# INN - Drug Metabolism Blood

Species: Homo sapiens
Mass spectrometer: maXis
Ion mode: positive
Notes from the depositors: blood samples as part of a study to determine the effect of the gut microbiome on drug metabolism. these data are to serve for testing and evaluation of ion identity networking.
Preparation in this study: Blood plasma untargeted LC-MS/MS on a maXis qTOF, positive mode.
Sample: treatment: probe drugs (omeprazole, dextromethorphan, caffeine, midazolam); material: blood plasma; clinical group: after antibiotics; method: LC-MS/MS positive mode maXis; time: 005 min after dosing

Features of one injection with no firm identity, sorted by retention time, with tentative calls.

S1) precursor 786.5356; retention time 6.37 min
(124.089,111), (125.082,30), (156.958,36), (184.073,999) "C5H15NO4P+", (185.073,46), (190.899,32), (484.103,34), (603.555,32), (664.466,32), (702.023,30), (702.264,58), (748.958,37), (783.549,43), (784.194,34), (784.585,51)
Result: A weak lead: PC 34:4;O2, C42H76NO10P, [M+H]+. This scan alone may not settle the call. Estimated probability 0.62.

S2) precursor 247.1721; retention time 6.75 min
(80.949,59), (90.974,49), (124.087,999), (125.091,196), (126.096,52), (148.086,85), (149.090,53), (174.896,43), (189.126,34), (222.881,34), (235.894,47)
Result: Tentative composition C16H23O2+. This scan alone may not settle the call. Estimated probability 0.71.

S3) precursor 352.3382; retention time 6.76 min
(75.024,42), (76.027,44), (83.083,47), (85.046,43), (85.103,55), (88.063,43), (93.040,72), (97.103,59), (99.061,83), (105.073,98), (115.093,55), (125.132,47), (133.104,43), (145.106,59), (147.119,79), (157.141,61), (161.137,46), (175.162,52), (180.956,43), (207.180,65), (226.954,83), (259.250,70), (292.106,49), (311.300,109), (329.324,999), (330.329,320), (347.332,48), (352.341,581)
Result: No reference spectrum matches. Formula: undetermined. Small ions: 97.103 C7H13+, 85.103 C6H13+.

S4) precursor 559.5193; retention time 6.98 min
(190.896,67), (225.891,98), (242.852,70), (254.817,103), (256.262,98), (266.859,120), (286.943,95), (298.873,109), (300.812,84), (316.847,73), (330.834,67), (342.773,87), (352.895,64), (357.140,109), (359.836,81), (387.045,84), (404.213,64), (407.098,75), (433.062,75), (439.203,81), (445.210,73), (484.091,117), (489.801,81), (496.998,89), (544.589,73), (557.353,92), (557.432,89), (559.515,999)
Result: Ion formula C34H68N2NaO2+; adduct and structure open. This ion alone may not settle the call.

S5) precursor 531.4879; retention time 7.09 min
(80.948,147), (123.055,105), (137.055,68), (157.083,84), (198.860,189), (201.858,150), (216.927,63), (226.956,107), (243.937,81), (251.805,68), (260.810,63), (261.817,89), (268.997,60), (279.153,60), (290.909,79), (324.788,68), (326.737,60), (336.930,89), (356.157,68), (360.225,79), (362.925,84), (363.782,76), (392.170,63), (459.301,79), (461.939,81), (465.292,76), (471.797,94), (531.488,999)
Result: Ion formula C32H64N2NaO2+; adduct and structure open. This ion alone may not settle the call.

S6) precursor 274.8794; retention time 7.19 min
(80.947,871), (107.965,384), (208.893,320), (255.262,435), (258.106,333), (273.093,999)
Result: Reads as inorganic or metal-containing ion. This scan alone may not settle the call. Estimated probability 0.74.

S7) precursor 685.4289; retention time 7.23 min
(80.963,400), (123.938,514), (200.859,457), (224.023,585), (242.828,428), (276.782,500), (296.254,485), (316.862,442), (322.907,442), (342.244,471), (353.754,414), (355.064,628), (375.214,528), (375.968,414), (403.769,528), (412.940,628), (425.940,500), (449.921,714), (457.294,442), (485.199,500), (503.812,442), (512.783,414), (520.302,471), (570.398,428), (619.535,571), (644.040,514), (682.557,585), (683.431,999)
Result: Reads as siloxane background ion. This scan alone may not settle the call. Estimated probability 0.81.

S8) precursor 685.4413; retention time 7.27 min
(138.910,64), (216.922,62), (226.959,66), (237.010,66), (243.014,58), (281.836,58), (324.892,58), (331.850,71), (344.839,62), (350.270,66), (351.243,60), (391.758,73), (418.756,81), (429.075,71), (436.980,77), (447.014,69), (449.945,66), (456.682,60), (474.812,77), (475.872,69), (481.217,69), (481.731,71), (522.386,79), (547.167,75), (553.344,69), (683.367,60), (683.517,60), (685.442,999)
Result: Reads as siloxane background ion. This scan alone may not settle the call. Estimated probability 0.92.

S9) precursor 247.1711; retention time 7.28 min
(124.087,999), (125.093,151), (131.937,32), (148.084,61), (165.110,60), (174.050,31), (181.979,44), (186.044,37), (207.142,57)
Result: Tentative composition C16H23O2+. This scan alone may not settle the call. Estimated probability 0.76.

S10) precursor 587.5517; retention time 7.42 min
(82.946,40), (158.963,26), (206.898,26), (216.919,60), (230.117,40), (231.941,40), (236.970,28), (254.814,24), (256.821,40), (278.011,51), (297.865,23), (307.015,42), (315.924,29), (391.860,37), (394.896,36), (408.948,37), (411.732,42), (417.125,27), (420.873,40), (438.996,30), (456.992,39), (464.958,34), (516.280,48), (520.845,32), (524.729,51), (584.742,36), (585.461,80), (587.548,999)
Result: Ion formula C36H72N2NaO2+; adduct and structure open. This ion alone may not settle the call.

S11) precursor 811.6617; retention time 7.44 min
(80.948,57), (90.971,96), (96.921,74), (146.980,141), (156.001,59), (158.964,102), (184.073,999) "C5H15NO4P+", (201.046,78), (226.946,71), (229.190,69) "C12H25N2O2+", (291.024,80), (306.875,67), (342.873,57), (478.851,57), (491.768,57), (496.792,65), (547.856,72), (581.346,67), (620.930,65), (624.561,59), (625.501,80), (750.510,55), (751.525,88), (807.644,67), (808.562,72), (808.597,90), (809.624,67), (811.659,67)
Result: Likely formula C47H91N2O6P ([M+H]+, ion C47H92N2O6P+). This scan alone may not settle the call. Estimated probability 0.74.

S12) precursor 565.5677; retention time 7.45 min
(80.955,138), (84.031,81), (90.965,81), (158.966,212), (198.863,98), (226.949,81), (232.895,91), (256.262,87) "C16H34NO+", (256.821,114), (281.294,114) "C18H37N2+", (282.279,999) "C18H36NO+", (283.284,135), (284.260,98) "C17H34NO2+", (284.302,138), (285.045,121), (286.909,81), (299.309,151) "C18H39N2O+", (302.806,111), (309.326,454) "C20H41N2+", (310.311,733) "C20H40NO+", (311.306,165) "C19H39N2O+", (312.316,108), (327.338,131) "C20H43N2O+", (366.071,81), (429.771,108), (516.852,114), (562.391,101), (565.576,272)
Result: Tentative composition C36H73N2O2+. Estimated probability 0.58.
Candidates for C36H72N2O2 [M+H]+, with the chance of each: 0.33 N-[2-(hexadecanoylamino)ethyl]octadecanamide, CCCCCCCCCCCCCCCCCC(=O)NCCNC(=O)CCCCCCCCCCCCCCC | 0.08 N-[4-(hexadecanoylamino)butyl]hexadecanamide, CCCCCCCCCCCCCCCC(=O)NCCCCNC(=O)CCCCCCCCCCCCCCC | 0.59 other

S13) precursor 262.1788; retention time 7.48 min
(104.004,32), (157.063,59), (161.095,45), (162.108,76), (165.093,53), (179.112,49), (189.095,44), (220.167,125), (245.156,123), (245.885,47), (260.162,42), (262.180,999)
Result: Tentative composition C16H24NO2+. This scan alone may not settle the call.

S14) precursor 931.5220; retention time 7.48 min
(86.096,61), (142.936,52), (190.925,65), (203.048,43), (211.984,50), (216.923,47), (226.951,276), (264.924,77) "C2H2O13P+", (265.001,47), (268.977,72), (286.989,999), (287.990,84), (288.983,78), (305.008,118), (318.918,71), (349.211,100), (416.778,64), (432.834,62), (463.230,49), (619.392,44), (638.720,47), (656.787,55), (657.827,74), (748.249,50), (818.695,52), (818.797,67), (865.825,58), (931.532,603) "precursor"
Result: A weak lead: PI 40:7, C49H81O13P, [M+Na]+. This scan alone may not settle the call. Estimated probability 0.68.

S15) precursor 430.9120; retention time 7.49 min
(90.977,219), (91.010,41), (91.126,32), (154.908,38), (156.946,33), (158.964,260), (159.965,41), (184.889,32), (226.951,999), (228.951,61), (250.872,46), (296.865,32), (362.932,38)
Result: Reads as inorganic or metal-containing ion. Estimated probability 0.80.

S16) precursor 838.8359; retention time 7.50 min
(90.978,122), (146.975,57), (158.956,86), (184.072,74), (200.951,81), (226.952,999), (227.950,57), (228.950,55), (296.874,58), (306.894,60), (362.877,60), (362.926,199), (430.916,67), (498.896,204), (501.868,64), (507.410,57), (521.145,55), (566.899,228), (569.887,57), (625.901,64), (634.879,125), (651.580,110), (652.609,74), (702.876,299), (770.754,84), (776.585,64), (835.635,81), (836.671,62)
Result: Probably not a sample metabolite as such: salt cluster ion, C12H8O20F6Na11+. This scan alone may not settle the call. Estimated probability 0.86.

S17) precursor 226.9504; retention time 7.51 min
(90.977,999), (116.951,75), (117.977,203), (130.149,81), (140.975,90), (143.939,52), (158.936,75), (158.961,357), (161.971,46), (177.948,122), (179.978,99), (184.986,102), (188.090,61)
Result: Reads as inorganic or metal-containing ion. Estimated probability 0.80.

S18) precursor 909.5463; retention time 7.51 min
(91.979,60), (117.070,76) "C9H9+", (140.065,105), (158.963,154), (226.947,301), (272.902,66), (283.017,999), (284.023,119), (286.984,188), (341.305,85) "C21H41O3+", (396.319,67), (432.840,71), (441.244,66), (479.239,60), (566.872,66), (627.539,237), (628.534,124), (629.558,64), (632.882,60), (649.452,66), (649.507,122), (692.622,73), (733.702,62), (803.285,76), (905.520,119), (906.547,97), (907.518,213), (909.546,662) "precursor"
Result: Likely the lipid PI 38:4 (C47H83O13P, [M+Na]+). Estimated probability 0.75.

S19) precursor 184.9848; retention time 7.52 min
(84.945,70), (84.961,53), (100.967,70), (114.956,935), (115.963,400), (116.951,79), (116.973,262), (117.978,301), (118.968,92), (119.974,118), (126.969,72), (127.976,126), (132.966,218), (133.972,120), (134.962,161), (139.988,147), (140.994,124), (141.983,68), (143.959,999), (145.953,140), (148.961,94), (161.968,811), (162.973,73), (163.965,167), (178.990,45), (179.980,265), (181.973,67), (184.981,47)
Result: Reads as inorganic or metal-containing ion. Estimated probability 0.80.
